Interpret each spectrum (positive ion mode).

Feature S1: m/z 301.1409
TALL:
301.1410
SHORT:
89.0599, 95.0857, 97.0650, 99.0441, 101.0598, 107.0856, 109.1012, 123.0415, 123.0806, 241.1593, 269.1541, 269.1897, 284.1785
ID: Best ion formula, uncertain: C16H22NaO4+. Confidence 0.81. RT = 10.6 min.
Peaks:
- 301.1410: C16H22NaO4+ precursor
- 123.0415: C5H8NaO2+
- 109.1012: C8H13+
- 107.0856: C8H11+
- 101.0598: C5H9O2+
- 99.0441: C5H7O2+
- 97.0650: C6H9O+
- 95.0857: C7H11+

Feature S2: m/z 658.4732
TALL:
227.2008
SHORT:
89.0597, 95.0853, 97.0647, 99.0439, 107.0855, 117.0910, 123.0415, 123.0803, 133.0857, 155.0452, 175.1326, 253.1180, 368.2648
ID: [M+NH4]+ of C32H64O12; a weak lead is CCCCCCCCCCCC(=O)OCCOCCOCCOCCOCCOCCOCCOCCOCCOCCO or something close to it. Confidence 0.53. RT = 10.6 min.
Peaks:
- 227.2008: C14H27O2+
- 175.1326: C9H19O3+
- 133.0857: C6H13O3+
- 117.0910: C6H13O2+
- 107.0855: C8H11+
- 99.0439: C5H7O2+
- 97.0647: C6H9O+
- 89.0597: C4H9O2+
Possible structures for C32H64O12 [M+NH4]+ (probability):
- CCCCCCCCCCCC(=O)OCCOCCOCCOCCOCCOCCOCCOCCOCCOCCO 0.53
- not listed 0.47

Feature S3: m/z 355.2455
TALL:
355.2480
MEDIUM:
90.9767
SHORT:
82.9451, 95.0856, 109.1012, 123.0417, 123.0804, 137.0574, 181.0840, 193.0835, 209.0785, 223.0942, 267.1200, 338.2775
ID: Fragments with one fitting formula: 109.1012 C8H13+, 95.0856 C7H11+. Formula: undetermined. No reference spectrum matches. RT = 10.7 min

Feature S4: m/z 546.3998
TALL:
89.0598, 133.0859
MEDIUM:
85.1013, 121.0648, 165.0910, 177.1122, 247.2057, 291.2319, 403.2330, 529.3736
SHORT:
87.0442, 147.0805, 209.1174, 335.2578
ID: [M+NH4]+ of C29H52O8; a weak lead is CCCCCCCCCc1ccc(OCCOCCOCCOCCOCCOCCOCCO)cc1 or something close to it. Confidence 0.52. RT = 10.7 min.
Peaks:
- 529.3736: C29H53O8+ (loss of NH3)
- 403.2330: C20H35O8+
- 291.2319: C19H31O2+
- 247.2057: C17H27O+
- 209.1174: C12H17O3+
- 165.0910: C10H13O2+
- 147.0805: C10H11O+
- 121.0648: C8H9O+
- 87.0442: C4H7O2+
- 85.1013: C6H13+
Possible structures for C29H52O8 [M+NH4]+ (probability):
- CCCCCCCCCc1ccc(OCCOCCOCCOCCOCCOCCOCCO)cc1 0.22
- CCCCCCC(C)(C)c1ccc(OCCOCCOCCOCCOCCOCCOCCO)cc1 0.18
- not listed 0.60

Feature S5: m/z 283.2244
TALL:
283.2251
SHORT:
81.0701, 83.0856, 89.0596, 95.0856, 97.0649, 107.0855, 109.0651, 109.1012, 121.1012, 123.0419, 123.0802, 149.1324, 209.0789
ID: Fragments with one fitting formula: 89.0596 C4H9O2+, 83.0856 C6H11+, 81.0701 C6H9+. Often a marker: 89.0596 (polyethylene glycol unit); isomers are possible. Formula: undetermined. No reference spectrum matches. RT = 10.7 min

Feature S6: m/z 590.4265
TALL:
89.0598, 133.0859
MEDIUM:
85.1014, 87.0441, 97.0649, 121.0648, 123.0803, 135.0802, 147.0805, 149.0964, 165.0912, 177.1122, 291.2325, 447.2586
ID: [M+NH4]+ of C31H56O9; a weak lead is CCCCCCCCCc1ccc(OCCOCCOCCOCCOCCOCCOCCOCCO)cc1 or something close to it. Confidence 0.52. RT = 10.7 min.
Peaks:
- 447.2586: C22H39O9+
- 291.2325: C19H31O2+
- 165.0912: C10H13O2+
- 149.0964: C10H13O+
- 147.0805: C10H11O+
- 135.0802: C9H11O+
- 121.0648: C8H9O+
- 97.0649: C6H9O+
- 87.0441: C4H7O2+
- 85.1014: C6H13+
Possible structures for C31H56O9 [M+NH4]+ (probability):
- CCCCCCCCCc1ccc(OCCOCCOCCOCCOCCOCCOCCOCCO)cc1 0.30
- CCCCCCC(C)(C)c1ccc(OCCOCCOCCOCCOCCOCCOCCOCCO)cc1 0.20
- not listed 0.50

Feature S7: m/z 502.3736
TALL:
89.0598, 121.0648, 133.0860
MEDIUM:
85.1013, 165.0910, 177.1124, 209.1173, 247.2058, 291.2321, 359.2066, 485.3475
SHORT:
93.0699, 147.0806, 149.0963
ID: [M+NH4]+ of C27H48O7; a weak lead is CCCCCCCCCc1ccc(OCCOCCOCCOCCOCCOCCO)cc1 or something close to it. Likely class: Benzene and substituted derivatives. Confidence 0.51. RT = 10.7 min.
Peaks:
- 485.3475: C27H49O7+ (loss of NH3)
- 359.2066: C18H31O7+
- 247.2058: C17H27O+
- 209.1173: C12H17O3+
- 165.0910: C10H13O2+
- 149.0963: C10H13O+
- 147.0806: C10H11O+
- 121.0648: C8H9O+
- 93.0699: C7H9+
- 85.1013: C6H13+
Possible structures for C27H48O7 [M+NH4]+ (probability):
- CCCCCCC(C)(C)c1ccc(OCCOCCOCCOCCOCCOCCO)cc1 0.21
- CCCCCCCCCc1ccc(OCCOCCOCCOCCOCCOCCO)cc1 0.14
- not listed 0.65

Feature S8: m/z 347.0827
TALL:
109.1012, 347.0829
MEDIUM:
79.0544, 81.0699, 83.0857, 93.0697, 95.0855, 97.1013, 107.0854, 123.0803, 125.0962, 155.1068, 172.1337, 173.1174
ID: Fragments with one fitting formula: 125.0962 C8H13O+, 109.1012 C8H13+, 107.0854 C8H11+, 97.1013 C7H13+, 95.0855 C7H11+, 93.0697 C7H9+, 83.0857 C6H11+, 81.0699 C6H9+, 79.0544 C6H7+. Formula: undetermined. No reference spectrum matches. RT = 10.8 min

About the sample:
Source given for the study: environmental samples
Mass spectrometer: Q Exactive
Preparation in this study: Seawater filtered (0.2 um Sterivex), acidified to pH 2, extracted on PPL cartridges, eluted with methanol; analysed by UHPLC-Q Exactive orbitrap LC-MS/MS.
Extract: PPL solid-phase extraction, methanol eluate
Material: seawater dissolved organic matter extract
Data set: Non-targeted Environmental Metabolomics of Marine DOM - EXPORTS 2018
